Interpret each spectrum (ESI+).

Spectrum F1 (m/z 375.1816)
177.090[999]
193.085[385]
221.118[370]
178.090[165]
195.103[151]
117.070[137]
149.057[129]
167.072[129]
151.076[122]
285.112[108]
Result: Tentative composition C21H27O6+. Elutes at 3.0 min.
Assigned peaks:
  117.070 C9H9+
  149.057 C9H9O2+
  151.076 C9H11O2+
  177.090 C11H13O2+
  193.085 C11H13O3+
  221.118 C13H17O3+
  285.112 C17H17O4+ (loss of C4H10O2)

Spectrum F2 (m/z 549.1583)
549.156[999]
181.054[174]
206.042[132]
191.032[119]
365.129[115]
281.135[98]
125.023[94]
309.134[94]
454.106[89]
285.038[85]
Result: Tentative composition C24H30NaO13+. This ion alone may not settle the call. Elutes at 2.7 min.
Assigned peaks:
  125.023 C6H5O3+
  309.134 C16H21O6+
  549.156 precursor

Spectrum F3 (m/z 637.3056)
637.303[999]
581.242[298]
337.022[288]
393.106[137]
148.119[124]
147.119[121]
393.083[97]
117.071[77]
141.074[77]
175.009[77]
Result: Tentative composition C23H46N6NaO13+. A better scan would help confirm this. Elutes at 7.5 min.
Assigned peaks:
  117.071 C9H9+
  581.242 C19H38N6NaO13+ (loss of C4H8)
  637.303 precursor

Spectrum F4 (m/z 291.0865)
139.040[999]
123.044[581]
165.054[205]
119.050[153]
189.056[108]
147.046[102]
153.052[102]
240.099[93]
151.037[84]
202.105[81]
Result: [M+H]+ of C15H14O6, probably epicatechin, Oc1cc(O)c2c(c1)OC(c1ccc(O)c(O)c1)C(O)C2. Likely class: Flavonoids. Elutes at 2.3 min.
Assigned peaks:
  119.050 C8H7O+
  123.044 C7H7O2+
  139.040 C7H7O3+
  151.037 C8H7O3+
  165.054 C9H9O3+
Possible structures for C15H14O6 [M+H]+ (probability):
  epicatechin, Oc1cc(O)c2c(c1)OC(c1ccc(O)c(O)c1)C(O)C2 (77%)
  other (23%)

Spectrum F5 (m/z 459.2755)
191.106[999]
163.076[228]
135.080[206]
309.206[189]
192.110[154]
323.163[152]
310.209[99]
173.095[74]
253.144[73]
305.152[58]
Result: Tentative composition C27H39O6+. A better scan would help confirm this. Elutes at 6.0 min.
Assigned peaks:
  135.080 C9H11O+
  163.076 C10H11O2+
  173.095 C12H13O+
  191.106 C12H15O2+
  253.144 C14H21O4+
  309.206 C18H29O4+
Possible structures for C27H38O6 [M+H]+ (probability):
  CCCCOCCOCC(O)COc1ccc(C(C)(C)c2ccc(OCC3CO3)cc2)cc1 (30%)
  other (70%)

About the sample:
Organism: Homo sapiens
Instrument: maXis
Study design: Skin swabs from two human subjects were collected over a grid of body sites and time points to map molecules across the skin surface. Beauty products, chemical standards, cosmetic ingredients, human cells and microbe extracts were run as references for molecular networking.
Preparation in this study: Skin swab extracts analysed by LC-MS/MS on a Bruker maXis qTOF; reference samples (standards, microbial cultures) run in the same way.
Material: skin swab
Dataset: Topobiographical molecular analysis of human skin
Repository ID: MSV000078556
